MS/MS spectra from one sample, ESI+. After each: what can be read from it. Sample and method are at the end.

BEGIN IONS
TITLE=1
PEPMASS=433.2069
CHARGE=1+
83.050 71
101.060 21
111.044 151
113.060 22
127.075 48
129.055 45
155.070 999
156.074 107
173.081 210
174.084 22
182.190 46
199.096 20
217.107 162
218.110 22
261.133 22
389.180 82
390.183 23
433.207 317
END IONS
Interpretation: [M+H]+ of C20H32O10; best candidate, uncertain: 1,4,7,14,17,20-hexaoxacyclohexacosane-8,13,21,26-tetrone, O=C1CCCCC(=O)OCCOCCOC(=O)CCCCC(=O)OCCOCCO1. RT = 152 s.
Assigned peaks: 83.050 = C5H7O+; 111.044 = C6H7O2+; 127.075 = C7H11O2+; 129.055 = C6H9O3+; 389.180 = C18H29O9+; 433.207 = C20H33O10+ (precursor)
Possible structures for C20H32O10 [M+H]+ (probability): 0.67 1,4,7,14,17,20-hexaoxacyclohexacosane-8,13,21,26-tetrone, O=C1CCCCC(=O)OCCOCCOC(=O)CCCCC(=O)OCCOCCO1; 0.33 none of these

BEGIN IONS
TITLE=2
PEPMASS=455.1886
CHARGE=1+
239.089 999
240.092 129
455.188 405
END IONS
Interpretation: Tentative composition C20H32NaO10+. Another ion of the same compound would help confirm this. RT = 152 s

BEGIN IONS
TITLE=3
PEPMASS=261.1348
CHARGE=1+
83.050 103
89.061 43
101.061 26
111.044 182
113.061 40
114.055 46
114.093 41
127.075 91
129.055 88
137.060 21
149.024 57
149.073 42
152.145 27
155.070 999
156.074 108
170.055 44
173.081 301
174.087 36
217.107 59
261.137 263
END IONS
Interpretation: Probably not a sample metabolite as such: magnesium adduct ion, MgC12H19N3O2+. RT = 155 s

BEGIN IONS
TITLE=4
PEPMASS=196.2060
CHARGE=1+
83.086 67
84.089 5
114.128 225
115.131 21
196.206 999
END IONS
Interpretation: [M+H]+ of C13H25N, probably N,N-Dicyclohexylmethylamine, CN(C1CCCCC1)C1CCCCC1. RT = 156 s.
Assigned peaks: 83.086 = C6H11+ (*C1CCCCC1); 114.128 = C7H16N+ (*N(C)C1CCCCC1); 196.206 = C13H26N+ (precursor)
Possible structures for C13H25N [M+H]+ (probability): 0.88 N,N-Dicyclohexylmethylamine, CN(C1CCCCC1)C1CCCCC1; 0.05 N-hept-6-enylcyclohexanamine, C=CCCCCCNC1CCCCC1; 0.07 none of these

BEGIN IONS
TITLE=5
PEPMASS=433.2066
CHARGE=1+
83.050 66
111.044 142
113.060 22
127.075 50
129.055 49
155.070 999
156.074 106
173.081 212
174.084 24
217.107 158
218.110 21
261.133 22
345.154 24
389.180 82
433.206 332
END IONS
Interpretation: C18H34NaO10+; most likely C18H34O10 as [M+Na]+. No structure assigned. Another ion of the same compound would help confirm this. RT = 158 s.
Assigned peaks: 83.050 = C5H7O+; 111.044 = C6H7O2+; 127.075 = C7H11O2+; 129.055 = C6H9O3+; 433.206 = C18H34NaO10+ (precursor)

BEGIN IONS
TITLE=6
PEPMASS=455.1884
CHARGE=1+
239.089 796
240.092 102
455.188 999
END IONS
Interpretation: Tentative composition C20H32NaO10+. Another ion of the same compound would help confirm this. RT = 158 s

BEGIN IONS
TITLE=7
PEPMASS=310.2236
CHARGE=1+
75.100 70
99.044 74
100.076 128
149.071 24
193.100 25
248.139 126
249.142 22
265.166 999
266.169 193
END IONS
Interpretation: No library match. Tentative formulas, best first: C14H32NO6+ (score 0.25, explains 47%). Neutral losses: C2H7N to 265.166. RT = 160 s

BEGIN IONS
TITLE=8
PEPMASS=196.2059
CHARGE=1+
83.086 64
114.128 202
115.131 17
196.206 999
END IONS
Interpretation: [M+H]+ of C13H25N, probably N,N-Dicyclohexylmethylamine, CN(C1CCCCC1)C1CCCCC1. RT = 162 s.
Assigned peaks: 83.086 = C6H11+ (*C1CCCCC1); 114.128 = C7H16N+ (*N(C)C1CCCCC1); 196.206 = C13H26N+ (precursor)
Possible structures for C13H25N [M+H]+ (probability): 0.88 N,N-Dicyclohexylmethylamine, CN(C1CCCCC1)C1CCCCC1; 0.05 N-hept-6-enylcyclohexanamine, C=CCCCCCNC1CCCCC1; 0.07 none of these

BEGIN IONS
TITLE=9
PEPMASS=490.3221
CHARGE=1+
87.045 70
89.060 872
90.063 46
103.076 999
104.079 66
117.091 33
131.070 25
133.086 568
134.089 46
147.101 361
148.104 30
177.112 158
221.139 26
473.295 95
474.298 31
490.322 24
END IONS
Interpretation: [M+NH4]+ of C21H44O11, probably COCCOCCOCCOCCOCCOCCOCCOCCOCCOCCO. RT = 163 s.
Assigned peaks: 87.045 = C4H7O2+; 89.060 = C4H9O2+; 103.076 = C5H11O2+ (*CCOCCOC); 133.086 = C6H13O3+; 147.101 = C7H15O3+ (*CCOCCOCCOC); 177.112 = C8H17O4+; 473.295 = C21H45O11+; 490.322 = C21H48NO11+ (precursor)
Possible structures for C21H44O11 [M+NH4]+ (probability): 0.75 COCCOCCOCCOCCOCCOCCOCCOCCOCCOCCO; 0.25 none of these

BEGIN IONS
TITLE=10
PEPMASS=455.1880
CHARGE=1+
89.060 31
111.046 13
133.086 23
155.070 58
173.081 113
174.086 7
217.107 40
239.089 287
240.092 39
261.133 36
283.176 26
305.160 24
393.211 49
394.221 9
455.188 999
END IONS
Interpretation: Tentative composition C20H32NaO10+. RT = 165 s.
Assigned peaks: 89.060 = C4H9O2+; 111.046 = C6H7O2+; 133.086 = C6H13O3+; 283.176 = C12H27O7+; 455.188 = C20H32NaO10+ (precursor)

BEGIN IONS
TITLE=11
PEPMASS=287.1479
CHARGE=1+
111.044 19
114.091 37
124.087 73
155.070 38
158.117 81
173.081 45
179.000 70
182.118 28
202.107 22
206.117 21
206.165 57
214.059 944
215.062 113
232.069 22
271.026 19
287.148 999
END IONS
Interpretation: Tentative composition C13H20N4NaO2+. Another ion of the same compound would help confirm this. RT = 165 s.
Assigned peaks: 124.087 = C6H10N3+; 158.117 = C8H16NO2+; 206.165 = C12H20N3+; 214.059 = C9H9N3NaO2+; 287.148 = C13H20N4NaO2+ (precursor)

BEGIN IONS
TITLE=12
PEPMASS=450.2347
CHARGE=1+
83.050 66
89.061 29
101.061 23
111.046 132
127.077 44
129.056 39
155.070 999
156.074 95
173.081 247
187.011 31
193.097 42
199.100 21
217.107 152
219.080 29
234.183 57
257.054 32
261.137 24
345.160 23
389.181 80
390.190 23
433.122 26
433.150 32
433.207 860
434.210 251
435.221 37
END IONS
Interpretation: [M+NH4]+ of C20H32O10, probably 1,4,7,14,17,20-hexaoxacyclohexacosane-8,13,21,26-tetrone, O=C1CCCCC(=O)OCCOCCOC(=O)CCCCC(=O)OCCOCCO1. RT = 166 s.
Assigned peaks: 83.050 = C5H7O+; 111.046 = C6H7O2+; 127.077 = C7H11O2+; 389.181 = C18H29O9+; 433.207 = C20H33O10+
Possible structures for C20H32O10 [M+NH4]+ (probability): 0.73 1,4,7,14,17,20-hexaoxacyclohexacosane-8,13,21,26-tetrone, O=C1CCCCC(=O)OCCOCCOC(=O)CCCCC(=O)OCCOCCO1; 0.27 none of these

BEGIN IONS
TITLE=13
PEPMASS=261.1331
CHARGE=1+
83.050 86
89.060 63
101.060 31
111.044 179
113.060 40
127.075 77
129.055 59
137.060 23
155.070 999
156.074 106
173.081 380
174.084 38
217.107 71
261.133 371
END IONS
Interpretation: Tentative composition C12H21O6+. May be an in-source fragment. RT = 167 s.
Assigned peaks: 83.050 = C5H7O+; 89.060 = C4H9O2+; 111.044 = C6H7O2+; 113.060 = C6H9O2+; 127.075 = C7H11O2+; 129.055 = C6H9O3+; 261.133 = C12H21O6+ (precursor)

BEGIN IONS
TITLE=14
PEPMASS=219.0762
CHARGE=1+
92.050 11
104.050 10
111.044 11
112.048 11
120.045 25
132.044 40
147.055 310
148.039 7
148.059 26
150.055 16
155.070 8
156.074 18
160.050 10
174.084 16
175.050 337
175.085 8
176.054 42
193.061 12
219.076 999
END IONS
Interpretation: C11H11N2O3+; most likely C11H10N2O3 as [M+H]+. No structure assigned. RT = 167 s.
Assigned peaks: 120.045 = C7H6NO+; 132.044 = C8H6NO+; 147.055 = C8H7N2O+; 150.055 = C8H8NO2+; 175.050 = C9H7N2O2+; 219.076 = C11H11N2O3+ (precursor)

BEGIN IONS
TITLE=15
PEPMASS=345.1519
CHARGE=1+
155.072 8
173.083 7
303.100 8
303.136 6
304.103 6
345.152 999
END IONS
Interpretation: Tentative composition C16H25O8+. May be an in-source fragment. RT = 168 s

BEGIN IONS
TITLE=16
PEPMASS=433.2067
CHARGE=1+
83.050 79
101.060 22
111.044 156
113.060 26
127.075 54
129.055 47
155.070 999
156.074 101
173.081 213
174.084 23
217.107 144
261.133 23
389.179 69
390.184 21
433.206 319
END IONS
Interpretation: [M+H]+ of C20H32O10; best candidate, uncertain: 1,4,7,14,17,20-hexaoxacyclohexacosane-8,13,21,26-tetrone, O=C1CCCCC(=O)OCCOCCOC(=O)CCCCC(=O)OCCOCCO1. RT = 169 s.
Assigned peaks: 83.050 = C5H7O+; 111.044 = C6H7O2+; 127.075 = C7H11O2+; 129.055 = C6H9O3+; 389.179 = C18H29O9+; 433.206 = C20H33O10+ (precursor)
Possible structures for C20H32O10 [M+H]+ (probability): 0.67 1,4,7,14,17,20-hexaoxacyclohexacosane-8,13,21,26-tetrone, O=C1CCCCC(=O)OCCOCCOC(=O)CCCCC(=O)OCCOCCO1; 0.33 none of these

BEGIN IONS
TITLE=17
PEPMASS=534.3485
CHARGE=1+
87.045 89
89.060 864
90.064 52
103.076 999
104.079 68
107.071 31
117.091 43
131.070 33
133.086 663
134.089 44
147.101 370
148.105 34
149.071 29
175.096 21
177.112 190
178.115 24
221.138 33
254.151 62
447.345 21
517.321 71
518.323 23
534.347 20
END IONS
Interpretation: [M+NH4]+ of C23H48O12, probably COCCOCCOCCOCCOCCOCCOCCOCCOCCOCCOCCO. RT = 169 s.
Assigned peaks: 87.045 = C4H7O2+; 89.060 = C4H9O2+; 103.076 = C5H11O2+ (*CCOCCOC); 117.091 = C6H13O2+; 133.086 = C6H13O3+; 147.101 = C7H15O3+ (*CCOCCOCCOC); 177.112 = C8H17O4+; 517.321 = C23H49O12+; 534.347 = C23H52NO12+ (precursor)
Possible structures for C23H48O12 [M+NH4]+ (probability): 0.77 COCCOCCOCCOCCOCCOCCOCCOCCOCCOCCOCCO; 0.23 none of these

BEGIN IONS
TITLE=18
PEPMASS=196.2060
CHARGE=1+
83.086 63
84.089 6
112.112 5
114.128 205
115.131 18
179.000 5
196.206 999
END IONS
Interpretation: [M+H]+ of C13H25N, probably N,N-Dicyclohexylmethylamine, CN(C1CCCCC1)C1CCCCC1. RT = 170 s.
Assigned peaks: 83.086 = C6H11+ (*C1CCCCC1); 114.128 = C7H16N+ (*N(C)C1CCCCC1); 196.206 = C13H26N+ (precursor)
Possible structures for C13H25N [M+H]+ (probability): 0.88 N,N-Dicyclohexylmethylamine, CN(C1CCCCC1)C1CCCCC1; 0.05 N-hept-6-enylcyclohexanamine, C=CCCCCCNC1CCCCC1; 0.07 none of these

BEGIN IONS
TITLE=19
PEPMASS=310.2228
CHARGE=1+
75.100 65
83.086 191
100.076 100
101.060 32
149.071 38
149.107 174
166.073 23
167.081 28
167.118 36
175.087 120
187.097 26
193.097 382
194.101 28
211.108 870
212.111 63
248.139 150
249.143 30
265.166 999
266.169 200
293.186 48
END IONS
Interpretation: Composition C14H32NO6+; not identified further. This scan alone may not settle the call. RT = 171 s.
Assigned peaks: 83.086 = C6H11+; 265.166 = C12H25O6+

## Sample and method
Organism: Homo sapiens
Mass spectrometer: Q Exactive
Study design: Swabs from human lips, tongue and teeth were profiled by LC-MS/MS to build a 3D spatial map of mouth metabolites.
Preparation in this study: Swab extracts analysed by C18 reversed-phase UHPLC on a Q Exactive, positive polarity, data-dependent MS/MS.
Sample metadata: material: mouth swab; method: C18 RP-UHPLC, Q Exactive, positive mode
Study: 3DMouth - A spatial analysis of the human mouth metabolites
Keywords: Human, Swab, Mouth, Teeth
Accession: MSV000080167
